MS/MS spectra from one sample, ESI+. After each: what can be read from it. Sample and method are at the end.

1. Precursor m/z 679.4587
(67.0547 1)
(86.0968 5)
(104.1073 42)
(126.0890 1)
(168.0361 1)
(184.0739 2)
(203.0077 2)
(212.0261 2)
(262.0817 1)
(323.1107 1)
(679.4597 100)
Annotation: Fragments with one fitting formula: 104.1073 C5H14NO+, 86.0968 C5H12N+. Possible markers: 104.1073 (choline). RT = 18.3 min

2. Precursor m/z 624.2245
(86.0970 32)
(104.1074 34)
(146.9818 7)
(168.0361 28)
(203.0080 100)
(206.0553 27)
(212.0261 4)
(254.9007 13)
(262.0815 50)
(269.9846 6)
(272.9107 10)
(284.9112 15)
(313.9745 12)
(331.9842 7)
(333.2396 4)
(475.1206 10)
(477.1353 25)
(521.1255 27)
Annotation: Fragments with one fitting formula: 104.1074 C5H14NO+, 86.0970 C5H12N+. Possible markers: 104.1074 (choline). RT = 18.3 min

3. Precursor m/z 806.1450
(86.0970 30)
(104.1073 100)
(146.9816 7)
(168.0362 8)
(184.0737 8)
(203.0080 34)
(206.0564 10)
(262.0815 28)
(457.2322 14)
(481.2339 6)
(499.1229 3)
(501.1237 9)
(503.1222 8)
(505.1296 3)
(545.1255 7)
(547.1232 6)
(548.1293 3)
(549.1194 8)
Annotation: Fragments with one fitting formula: 104.1073 C5H14NO+, 86.0970 C5H12N+. Possible markers: 104.1073 (choline). RT = 18.3 min

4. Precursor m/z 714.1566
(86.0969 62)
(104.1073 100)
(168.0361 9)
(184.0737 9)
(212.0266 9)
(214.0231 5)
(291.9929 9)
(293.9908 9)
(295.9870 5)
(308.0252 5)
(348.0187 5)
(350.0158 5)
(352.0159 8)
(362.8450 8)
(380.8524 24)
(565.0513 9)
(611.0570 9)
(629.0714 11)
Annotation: Fragments with one fitting formula: 104.1073 C5H14NO+, 86.0969 C5H12N+. Possible markers: 104.1073 (choline). RT = 18.3 min

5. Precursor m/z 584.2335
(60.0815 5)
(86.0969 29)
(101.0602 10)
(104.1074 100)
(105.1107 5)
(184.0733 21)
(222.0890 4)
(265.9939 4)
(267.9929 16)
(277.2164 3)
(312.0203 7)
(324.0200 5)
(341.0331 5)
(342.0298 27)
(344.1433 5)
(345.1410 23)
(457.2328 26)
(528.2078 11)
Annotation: Fragments with one fitting formula: 104.1074 C5H14NO+, 101.0602 C5H9O2+, 86.0969 C5H12N+, 60.0815 C3H10N+. Possible markers: 104.1074 (choline). RT = 18.3 min

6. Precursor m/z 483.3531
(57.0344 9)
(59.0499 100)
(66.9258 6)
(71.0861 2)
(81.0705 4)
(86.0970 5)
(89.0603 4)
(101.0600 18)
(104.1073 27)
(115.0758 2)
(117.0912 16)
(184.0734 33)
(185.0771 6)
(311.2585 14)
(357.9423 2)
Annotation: Fragments with one fitting formula: 117.0912 C6H13O2+, 104.1073 C5H14NO+, 101.0600 C5H9O2+. Possible markers: 104.1073 (choline). RT = 18.3 min

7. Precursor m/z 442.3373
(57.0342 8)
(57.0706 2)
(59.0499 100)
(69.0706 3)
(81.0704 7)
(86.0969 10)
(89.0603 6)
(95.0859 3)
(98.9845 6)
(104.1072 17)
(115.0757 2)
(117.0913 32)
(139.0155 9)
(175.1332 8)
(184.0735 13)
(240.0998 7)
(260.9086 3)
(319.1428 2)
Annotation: Likely PPG (7), CC(O)COC(C)COC(C)COC(C)COC(C)COC(C)COC(C)CO (C21H44O8, [M+NH4]+). Likely class: Organooxygen compounds. RT = 18.3 min.
Possible structures for C21H44O8 [M+NH4]+ (probability): PPG (7), CC(O)COC(C)COC(C)COC(C)COC(C)COC(C)COC(C)CO (70%); none of these (30%)
Annotated peaks: 184.0735 C9H12O4+•; 175.1332 C9H19O3+; 117.0913 C6H13O2+; 89.0603 C4H9O2+ from *COC(C)CO; 81.0704 C6H9+; 59.0499 C3H7O+; 57.0342 C3H5O+

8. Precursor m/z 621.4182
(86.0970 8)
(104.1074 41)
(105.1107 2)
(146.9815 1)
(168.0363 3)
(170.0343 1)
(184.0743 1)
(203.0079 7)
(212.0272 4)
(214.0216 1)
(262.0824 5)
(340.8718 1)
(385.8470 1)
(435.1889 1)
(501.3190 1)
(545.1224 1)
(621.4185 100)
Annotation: Fragments with one fitting formula: 104.1074 C5H14NO+, 86.0970 C5H12N+. Possible markers: 104.1074 (choline). RT = 18.3 min

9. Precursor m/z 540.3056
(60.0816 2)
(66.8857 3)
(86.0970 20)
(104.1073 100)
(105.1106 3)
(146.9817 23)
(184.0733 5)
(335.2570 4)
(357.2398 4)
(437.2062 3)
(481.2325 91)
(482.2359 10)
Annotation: C26H48NNaO7P+; most likely C26H48NO7P as [M+Na]+. No structure assigned. Likely class: Glycerophospholipids. RT = 18.3 min.
Annotated peaks: 481.2325 C23H39NaO7P+ (loss of C3H9N); 146.9817 C2H5NaO4P+; 104.1073 C5H14NO+; 86.0970 C5H12N+

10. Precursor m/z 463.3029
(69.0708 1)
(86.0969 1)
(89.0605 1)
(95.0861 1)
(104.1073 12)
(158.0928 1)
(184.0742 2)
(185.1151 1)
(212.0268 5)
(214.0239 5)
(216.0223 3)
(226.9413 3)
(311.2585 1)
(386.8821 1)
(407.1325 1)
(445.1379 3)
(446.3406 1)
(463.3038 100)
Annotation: Composition C25H44NaO6+; not identified further. This ion alone may not settle the call. RT = 18.3 min

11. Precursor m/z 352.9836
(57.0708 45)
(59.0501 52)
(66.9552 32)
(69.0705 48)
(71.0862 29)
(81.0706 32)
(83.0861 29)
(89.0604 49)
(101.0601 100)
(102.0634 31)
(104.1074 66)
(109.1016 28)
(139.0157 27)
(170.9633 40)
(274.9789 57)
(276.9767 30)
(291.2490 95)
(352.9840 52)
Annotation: Fragments with one fitting formula: 109.1016 C8H13+, 104.1074 C5H14NO+, 101.0601 C5H9O2+, 89.0604 C4H9O2+, 83.0861 C6H11+, 81.0706 C6H9+, 71.0862 C5H11+, 69.0705 C5H9+. Possible markers: 104.1074 (choline), 89.0604 (polyethylene glycol unit). RT = 18.3 min

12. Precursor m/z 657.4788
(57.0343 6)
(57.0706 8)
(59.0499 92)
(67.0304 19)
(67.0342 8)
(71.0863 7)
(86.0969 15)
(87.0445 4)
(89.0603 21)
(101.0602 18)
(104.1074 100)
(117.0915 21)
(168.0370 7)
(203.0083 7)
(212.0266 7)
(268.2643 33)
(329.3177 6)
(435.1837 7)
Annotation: Fragments with one fitting formula: 117.0915 C6H13O2+, 104.1074 C5H14NO+, 101.0602 C5H9O2+, 89.0603 C4H9O2+, 86.0969 C5H12N+. Possible markers: 104.1074 (choline), 89.0603 (polyethylene glycol unit). RT = 18.3 min

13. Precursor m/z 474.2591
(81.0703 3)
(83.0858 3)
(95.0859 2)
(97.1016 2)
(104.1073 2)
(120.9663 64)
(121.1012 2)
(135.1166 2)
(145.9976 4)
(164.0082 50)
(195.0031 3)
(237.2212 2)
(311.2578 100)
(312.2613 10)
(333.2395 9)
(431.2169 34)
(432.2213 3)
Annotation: Composition C21H42NNaO7P+; not identified further. RT = 18.4 min

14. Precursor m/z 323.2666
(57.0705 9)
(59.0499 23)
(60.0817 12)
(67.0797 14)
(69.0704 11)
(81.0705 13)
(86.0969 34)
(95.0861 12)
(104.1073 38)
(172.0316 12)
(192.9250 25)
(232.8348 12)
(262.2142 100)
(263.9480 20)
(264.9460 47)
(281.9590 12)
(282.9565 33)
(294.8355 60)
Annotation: Fragments with one fitting formula: 104.1073 C5H14NO+, 95.0861 C7H11+, 86.0969 C5H12N+, 81.0705 C6H9+, 69.0704 C5H9+, 57.0705 C4H9+. Possible markers: 104.1073 (choline), 86.0969 (leucine or isoleucine immonium). RT = 18.4 min

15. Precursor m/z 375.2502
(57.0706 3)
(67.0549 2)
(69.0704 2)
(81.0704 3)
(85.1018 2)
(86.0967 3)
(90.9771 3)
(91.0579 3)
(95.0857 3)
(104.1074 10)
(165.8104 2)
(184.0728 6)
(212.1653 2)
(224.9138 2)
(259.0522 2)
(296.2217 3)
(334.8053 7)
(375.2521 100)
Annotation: Fragments with one fitting formula: 104.1074 C5H14NO+, 95.0857 C7H11+, 86.0967 C5H12N+, 85.1018 C6H13+, 81.0704 C6H9+, 69.0704 C5H9+, 67.0549 C5H7+, 57.0706 C4H9+. Possible markers: 104.1074 (choline). RT = 18.4 min

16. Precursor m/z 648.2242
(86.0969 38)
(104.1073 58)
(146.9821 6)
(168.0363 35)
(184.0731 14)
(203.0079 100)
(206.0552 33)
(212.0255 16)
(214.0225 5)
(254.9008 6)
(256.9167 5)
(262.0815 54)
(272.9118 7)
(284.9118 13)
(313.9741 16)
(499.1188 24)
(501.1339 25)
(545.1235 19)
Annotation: Fragments with one fitting formula: 104.1073 C5H14NO+, 86.0969 C5H12N+. Possible markers: 104.1073 (choline). RT = 18.4 min

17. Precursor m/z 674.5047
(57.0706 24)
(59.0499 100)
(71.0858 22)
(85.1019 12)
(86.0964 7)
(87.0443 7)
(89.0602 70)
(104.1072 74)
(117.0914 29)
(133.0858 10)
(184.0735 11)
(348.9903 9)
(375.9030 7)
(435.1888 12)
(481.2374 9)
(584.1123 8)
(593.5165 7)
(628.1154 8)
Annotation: Ion formula probably C33H72NO12+. Likely class: Organooxygen compounds. RT = 18.4 min.
Annotated peaks: 184.0735 C9H12O4+•; 133.0858 C6H13O3+; 117.0914 C6H13O2+; 89.0602 C4H9O2+; 87.0443 C4H7O2+; 85.1019 C6H13+; 71.0858 C5H11+; 59.0499 C3H7O+; 57.0706 C4H9+

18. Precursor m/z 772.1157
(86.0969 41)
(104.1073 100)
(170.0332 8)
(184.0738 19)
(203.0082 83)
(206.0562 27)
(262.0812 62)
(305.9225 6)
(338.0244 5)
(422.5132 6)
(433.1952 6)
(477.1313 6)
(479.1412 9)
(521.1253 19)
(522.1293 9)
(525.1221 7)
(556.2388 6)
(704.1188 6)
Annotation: Fragments with one fitting formula: 104.1073 C5H14NO+, 86.0969 C5H12N+. Possible markers: 104.1073 (choline). RT = 18.5 min

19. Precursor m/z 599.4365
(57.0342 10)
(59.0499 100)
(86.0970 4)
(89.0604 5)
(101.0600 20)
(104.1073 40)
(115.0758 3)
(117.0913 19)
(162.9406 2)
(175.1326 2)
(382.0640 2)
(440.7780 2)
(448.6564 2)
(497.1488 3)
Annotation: [M+H]+ of C30H62O11; a weak lead is CC(O)COC(C)COC(C)COC(C)COC(C)COCC(C)OCC(C)OCC(C)OCC(C)OCC(C)O or something close to it. Likely class: Organooxygen compounds. RT = 18.5 min.
Possible structures for C30H62O11 [M+H]+ (probability): PPG (10), CC(O)COC(C)COC(C)COC(C)COC(C)COC(C)COC(C)COC(C)COC(C)COC(C)CO (30%); CC(O)COC(C)COC(C)COC(C)COC(C)COCC(C)OCC(C)OCC(C)OCC(C)OCC(C)O (9%); none of these (61%)
Annotated peaks: 117.0913 C6H13O2+; 101.0600 C5H9O2+; 89.0604 C4H9O2+; 59.0499 C3H7O+; 57.0342 C3H5O+

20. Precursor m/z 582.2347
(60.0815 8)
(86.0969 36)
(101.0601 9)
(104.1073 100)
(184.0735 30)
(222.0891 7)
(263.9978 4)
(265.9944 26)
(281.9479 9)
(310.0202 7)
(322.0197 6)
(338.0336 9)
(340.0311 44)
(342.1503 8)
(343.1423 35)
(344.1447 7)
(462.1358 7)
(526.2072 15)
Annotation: Fragments with one fitting formula: 104.1073 C5H14NO+, 101.0601 C5H9O2+, 86.0969 C5H12N+. Possible markers: 104.1073 (choline). RT = 18.5 min

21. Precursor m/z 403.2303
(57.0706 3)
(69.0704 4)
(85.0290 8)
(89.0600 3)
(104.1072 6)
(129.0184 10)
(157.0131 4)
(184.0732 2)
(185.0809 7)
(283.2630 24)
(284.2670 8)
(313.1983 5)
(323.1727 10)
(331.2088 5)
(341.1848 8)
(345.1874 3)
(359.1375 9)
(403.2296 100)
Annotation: Fragments with one fitting formula: 129.0184 C5H5O4+, 104.1072 C5H14NO+, 89.0600 C4H9O2+, 85.0290 C4H5O2+, 69.0704 C5H9+, 57.0706 C4H9+. Possible markers: 104.1072 (choline). RT = 18.5 min

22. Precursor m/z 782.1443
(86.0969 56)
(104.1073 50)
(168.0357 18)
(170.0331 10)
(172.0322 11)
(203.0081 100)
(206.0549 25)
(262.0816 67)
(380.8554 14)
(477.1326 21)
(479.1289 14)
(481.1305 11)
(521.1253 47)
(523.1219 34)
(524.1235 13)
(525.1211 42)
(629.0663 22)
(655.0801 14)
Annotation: Fragments with one fitting formula: 104.1073 C5H14NO+, 86.0969 C5H12N+. Possible markers: 104.1073 (choline), 86.0969 (leucine or isoleucine immonium). RT = 18.6 min

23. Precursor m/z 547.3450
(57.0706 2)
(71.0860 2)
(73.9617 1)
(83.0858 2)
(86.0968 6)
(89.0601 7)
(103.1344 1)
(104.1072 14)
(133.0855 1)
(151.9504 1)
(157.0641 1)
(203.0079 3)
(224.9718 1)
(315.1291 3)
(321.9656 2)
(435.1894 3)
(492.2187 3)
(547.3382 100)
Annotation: Fragments with one fitting formula: 104.1072 C5H14NO+, 89.0601 C4H9O2+, 86.0968 C5H12N+, 83.0858 C6H11+, 71.0860 C5H11+. Possible markers: 104.1072 (choline), 89.0601 (polyethylene glycol unit), 86.0968 (leucine or isoleucine immonium). RT = 18.6 min

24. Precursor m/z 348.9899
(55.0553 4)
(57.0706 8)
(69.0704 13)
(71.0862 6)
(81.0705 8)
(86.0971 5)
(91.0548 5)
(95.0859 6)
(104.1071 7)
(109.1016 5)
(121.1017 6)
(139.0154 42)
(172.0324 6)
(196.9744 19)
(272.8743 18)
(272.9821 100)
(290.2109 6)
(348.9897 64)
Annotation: Likely Tris(1-chloro-2-propyl)phosphate, CC(CCl)OP(=O)(OC(C)CCl)OC(C)CCl or a close isomer (C9H18Cl3O4P, [M+Na]+). Likely class: Organic phosphoric acids and derivatives. RT = 18.6 min.
Possible structures for C9H18Cl3O4P [M+Na]+ (probability): Tris(1-chloro-2-propyl)phosphate, CC(CCl)OP(=O)(OC(C)CCl)OC(C)CCl (24%); bis(1-chloropropan-2-yl) 2-chloropropyl phosphate, CC(Cl)COP(=O)(OC(C)CCl)OC(C)CCl (6%); Tris(2-chloropropyl) phosphate, CC(Cl)COP(=O)(OCC(C)Cl)OCC(C)Cl (6%); Tris(3-chloropropyl) phosphate, O=P(OCCCCl)(OCCCCl)OCCCCl (5%); none of these (59%)
Annotated peaks: 348.9897 C9H18Cl3NaO4P+ (precursor); 272.9821 C6H13Cl2NaO4P+ (loss of C3H5Cl); 121.1017 C9H13+; 109.1016 C8H13+; 95.0859 C7H11+; 91.0548 C7H7+; 81.0705 C6H9+; 71.0862 C5H11+; 69.0704 C5H9+; 57.0706 C4H9+; 55.0553 C4H7+

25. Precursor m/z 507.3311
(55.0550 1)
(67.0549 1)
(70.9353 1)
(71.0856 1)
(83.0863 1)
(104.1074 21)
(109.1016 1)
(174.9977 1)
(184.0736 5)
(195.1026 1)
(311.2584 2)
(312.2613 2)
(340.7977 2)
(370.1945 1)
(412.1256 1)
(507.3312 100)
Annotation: Fragments with one fitting formula: 109.1016 C8H13+, 104.1074 C5H14NO+, 83.0863 C6H11+, 71.0856 C5H11+, 67.0549 C5H7+. Possible markers: 104.1074 (choline). RT = 18.6 min

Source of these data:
Species: Bathymodiolus puteoserpentis
Mass spectrometer: Q Exactive
Preparation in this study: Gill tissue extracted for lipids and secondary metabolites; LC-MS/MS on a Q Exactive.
Run details: material: gill tissue
Project: Bathymodiolus comp
Accession: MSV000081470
